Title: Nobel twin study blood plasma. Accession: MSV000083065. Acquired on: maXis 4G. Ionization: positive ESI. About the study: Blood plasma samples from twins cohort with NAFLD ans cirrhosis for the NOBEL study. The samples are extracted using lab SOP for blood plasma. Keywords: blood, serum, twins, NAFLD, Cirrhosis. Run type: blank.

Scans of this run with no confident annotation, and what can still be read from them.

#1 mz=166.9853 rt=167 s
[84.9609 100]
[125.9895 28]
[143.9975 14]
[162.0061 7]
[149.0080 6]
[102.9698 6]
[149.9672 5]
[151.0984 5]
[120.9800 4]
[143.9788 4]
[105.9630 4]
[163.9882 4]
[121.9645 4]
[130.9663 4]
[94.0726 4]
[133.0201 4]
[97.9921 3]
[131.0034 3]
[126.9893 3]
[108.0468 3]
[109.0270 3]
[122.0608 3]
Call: Likely inorganic or metal-containing ion. Estimated probability 0.80.

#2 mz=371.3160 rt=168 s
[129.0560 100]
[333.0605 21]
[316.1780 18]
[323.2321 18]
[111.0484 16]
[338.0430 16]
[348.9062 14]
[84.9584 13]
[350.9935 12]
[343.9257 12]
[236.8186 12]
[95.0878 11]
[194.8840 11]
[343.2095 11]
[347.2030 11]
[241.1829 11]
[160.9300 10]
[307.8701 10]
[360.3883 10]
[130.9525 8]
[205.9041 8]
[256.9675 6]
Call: The ion is C22H43O4+. A better scan would help confirm this. Much of the strong signal is not assigned to this ion.

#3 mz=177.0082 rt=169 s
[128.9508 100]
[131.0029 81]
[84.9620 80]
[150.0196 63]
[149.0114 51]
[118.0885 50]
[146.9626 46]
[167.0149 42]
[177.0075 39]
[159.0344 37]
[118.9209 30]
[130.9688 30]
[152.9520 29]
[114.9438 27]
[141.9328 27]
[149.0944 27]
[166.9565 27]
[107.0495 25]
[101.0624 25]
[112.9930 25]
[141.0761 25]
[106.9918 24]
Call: Likely iron adduct ion: FeC4H11NO3+. A better scan would help confirm this. Estimated probability 0.78.

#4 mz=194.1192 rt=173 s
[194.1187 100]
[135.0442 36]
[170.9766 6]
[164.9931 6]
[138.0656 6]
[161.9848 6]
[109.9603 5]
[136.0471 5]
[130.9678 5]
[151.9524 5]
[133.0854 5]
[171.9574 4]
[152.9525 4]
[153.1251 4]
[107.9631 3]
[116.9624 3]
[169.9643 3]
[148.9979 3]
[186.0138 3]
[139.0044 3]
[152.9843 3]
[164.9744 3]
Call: Likely inorganic or metal-containing ion. A better scan would help confirm this. Estimated probability 0.78.

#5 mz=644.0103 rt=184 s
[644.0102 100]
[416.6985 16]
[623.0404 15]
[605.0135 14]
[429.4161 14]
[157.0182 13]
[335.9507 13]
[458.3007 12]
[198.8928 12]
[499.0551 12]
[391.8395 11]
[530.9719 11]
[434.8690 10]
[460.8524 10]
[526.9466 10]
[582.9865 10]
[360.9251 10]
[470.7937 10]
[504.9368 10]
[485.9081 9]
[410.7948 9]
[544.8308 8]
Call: Likely inorganic or metal-containing ion. Estimated probability 0.65.

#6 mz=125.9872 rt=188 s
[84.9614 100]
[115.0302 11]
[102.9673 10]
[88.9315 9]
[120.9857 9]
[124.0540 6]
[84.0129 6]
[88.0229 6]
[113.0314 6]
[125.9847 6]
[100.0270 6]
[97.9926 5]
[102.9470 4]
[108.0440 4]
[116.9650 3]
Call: Likely inorganic or metal-containing ion. Estimated probability 0.80.

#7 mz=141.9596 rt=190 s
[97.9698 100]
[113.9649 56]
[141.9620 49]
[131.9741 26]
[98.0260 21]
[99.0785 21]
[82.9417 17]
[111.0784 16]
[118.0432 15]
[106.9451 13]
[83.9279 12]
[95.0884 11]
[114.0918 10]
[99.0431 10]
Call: Precursor loses CO to 113.9649, CO2 to 97.9698.

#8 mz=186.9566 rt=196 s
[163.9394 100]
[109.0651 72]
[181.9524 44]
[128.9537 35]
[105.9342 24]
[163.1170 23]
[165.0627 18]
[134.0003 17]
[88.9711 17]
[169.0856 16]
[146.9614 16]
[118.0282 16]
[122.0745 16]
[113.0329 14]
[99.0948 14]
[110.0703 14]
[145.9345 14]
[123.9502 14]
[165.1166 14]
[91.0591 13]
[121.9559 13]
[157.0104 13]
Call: Likely inorganic or metal-containing ion. A better scan would help confirm this. Estimated probability 0.78.

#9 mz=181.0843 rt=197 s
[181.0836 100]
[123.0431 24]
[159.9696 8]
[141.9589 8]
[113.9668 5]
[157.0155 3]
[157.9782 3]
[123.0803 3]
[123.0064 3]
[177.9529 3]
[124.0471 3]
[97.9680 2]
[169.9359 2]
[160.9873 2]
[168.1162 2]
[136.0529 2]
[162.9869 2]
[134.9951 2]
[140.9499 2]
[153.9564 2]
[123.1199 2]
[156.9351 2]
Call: Likely inorganic or metal-containing ion. A better scan would help confirm this. Estimated probability 0.77.

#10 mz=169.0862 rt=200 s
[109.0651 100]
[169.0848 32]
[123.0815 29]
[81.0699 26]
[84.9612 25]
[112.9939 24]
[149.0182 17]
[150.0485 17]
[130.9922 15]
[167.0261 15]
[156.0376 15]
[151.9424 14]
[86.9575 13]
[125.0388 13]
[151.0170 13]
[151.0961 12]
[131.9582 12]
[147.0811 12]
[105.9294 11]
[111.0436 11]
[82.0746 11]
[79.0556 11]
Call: The ion is C9H13O3+. Much of the strong signal is not assigned to this ion.

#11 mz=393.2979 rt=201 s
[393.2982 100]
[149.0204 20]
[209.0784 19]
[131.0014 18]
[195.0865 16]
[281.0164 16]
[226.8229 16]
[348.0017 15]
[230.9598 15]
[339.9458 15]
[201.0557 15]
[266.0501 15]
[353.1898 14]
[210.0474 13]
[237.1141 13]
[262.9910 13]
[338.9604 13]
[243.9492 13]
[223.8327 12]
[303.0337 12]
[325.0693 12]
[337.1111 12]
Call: Tentative composition C22H42NaO4+. Much of the strong signal is not assigned to this ion.

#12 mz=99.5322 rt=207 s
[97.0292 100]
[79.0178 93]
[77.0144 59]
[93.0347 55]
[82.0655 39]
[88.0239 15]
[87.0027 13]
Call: No annotation.

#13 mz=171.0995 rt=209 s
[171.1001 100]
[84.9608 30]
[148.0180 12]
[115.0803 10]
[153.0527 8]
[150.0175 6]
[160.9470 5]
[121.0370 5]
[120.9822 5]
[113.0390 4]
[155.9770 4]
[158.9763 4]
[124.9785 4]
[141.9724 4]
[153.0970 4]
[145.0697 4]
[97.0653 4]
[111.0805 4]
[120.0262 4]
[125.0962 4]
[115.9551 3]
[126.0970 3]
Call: Unassigned.

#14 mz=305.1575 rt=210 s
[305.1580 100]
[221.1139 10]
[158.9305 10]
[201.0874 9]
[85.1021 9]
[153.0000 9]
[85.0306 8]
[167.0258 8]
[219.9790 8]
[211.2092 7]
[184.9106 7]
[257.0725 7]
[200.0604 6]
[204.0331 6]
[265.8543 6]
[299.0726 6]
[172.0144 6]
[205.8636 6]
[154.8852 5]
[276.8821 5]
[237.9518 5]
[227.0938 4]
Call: Tentative composition C12H26NaO7+. Another ion of the same compound would help confirm this.

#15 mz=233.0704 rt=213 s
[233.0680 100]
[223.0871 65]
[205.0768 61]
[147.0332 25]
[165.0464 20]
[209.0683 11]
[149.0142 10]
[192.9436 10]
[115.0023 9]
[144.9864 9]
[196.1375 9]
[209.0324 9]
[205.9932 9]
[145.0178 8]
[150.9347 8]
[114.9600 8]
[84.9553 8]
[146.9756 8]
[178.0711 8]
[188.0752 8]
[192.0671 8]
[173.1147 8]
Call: Unassigned.

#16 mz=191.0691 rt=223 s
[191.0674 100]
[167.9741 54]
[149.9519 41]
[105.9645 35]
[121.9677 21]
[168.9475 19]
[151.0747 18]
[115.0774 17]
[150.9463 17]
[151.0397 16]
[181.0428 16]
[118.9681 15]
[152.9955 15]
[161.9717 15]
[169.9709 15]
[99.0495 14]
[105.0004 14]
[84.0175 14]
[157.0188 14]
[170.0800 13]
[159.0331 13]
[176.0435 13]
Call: Unknown.

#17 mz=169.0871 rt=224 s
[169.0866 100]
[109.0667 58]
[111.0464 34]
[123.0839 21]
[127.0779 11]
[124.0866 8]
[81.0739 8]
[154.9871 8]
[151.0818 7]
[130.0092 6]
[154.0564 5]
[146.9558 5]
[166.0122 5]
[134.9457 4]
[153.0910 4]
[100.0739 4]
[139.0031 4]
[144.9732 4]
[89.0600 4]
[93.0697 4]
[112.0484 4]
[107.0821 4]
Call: Precursor loses C2H4O2 to 109.0667.

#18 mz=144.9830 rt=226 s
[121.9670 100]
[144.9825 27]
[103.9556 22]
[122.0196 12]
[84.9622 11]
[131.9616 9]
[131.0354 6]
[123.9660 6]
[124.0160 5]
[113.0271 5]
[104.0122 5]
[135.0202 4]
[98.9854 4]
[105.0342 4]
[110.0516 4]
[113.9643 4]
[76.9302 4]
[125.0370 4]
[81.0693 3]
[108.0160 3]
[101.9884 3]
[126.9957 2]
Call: Likely iron adduct ion: FeC3H7NO2+. Estimated probability 0.95.

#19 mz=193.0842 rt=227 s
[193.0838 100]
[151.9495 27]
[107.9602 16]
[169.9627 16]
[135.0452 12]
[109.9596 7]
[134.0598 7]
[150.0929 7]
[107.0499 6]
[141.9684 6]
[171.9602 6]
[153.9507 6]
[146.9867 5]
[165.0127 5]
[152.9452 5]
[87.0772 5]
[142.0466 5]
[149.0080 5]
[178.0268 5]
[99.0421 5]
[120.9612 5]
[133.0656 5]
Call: Likely inorganic or metal-containing ion. A better scan would help confirm this. Estimated probability 0.78.

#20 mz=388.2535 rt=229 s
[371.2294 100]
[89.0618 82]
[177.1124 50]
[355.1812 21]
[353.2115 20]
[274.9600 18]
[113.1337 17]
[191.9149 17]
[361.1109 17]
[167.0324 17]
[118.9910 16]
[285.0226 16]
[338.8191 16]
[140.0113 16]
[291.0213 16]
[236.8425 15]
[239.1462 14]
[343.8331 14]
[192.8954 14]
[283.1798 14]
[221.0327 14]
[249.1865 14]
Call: The ion is C16H38NO9+. A better scan would help confirm this. Much of the strong signal is not assigned to this ion.

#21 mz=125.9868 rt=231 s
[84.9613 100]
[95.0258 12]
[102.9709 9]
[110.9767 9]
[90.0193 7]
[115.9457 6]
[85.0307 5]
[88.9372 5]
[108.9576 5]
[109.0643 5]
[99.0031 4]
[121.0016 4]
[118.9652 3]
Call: Likely inorganic or metal-containing ion. Estimated probability 0.80.

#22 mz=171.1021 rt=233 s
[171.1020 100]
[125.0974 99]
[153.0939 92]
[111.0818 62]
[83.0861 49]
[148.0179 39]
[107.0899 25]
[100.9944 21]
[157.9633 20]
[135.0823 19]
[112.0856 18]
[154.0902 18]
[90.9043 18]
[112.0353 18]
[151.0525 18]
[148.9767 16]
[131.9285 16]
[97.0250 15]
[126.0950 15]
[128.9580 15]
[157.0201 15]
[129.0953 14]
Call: Tentative composition C9H15O3+. Much of the strong signal is not assigned to this ion.
